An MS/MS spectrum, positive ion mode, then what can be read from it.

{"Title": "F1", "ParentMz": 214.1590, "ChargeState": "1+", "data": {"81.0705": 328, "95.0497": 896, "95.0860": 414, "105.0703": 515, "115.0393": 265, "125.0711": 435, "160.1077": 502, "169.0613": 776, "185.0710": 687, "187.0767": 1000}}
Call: Best ion formula, uncertain: C15H20N+. Much of the strong signal is not assigned to this ion. RT 8.3 min.

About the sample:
Source: Streptomyces scabies
MS platform: Q Exactive
This injection: extract: methanol; medium: YMS; genotype: knockout
Data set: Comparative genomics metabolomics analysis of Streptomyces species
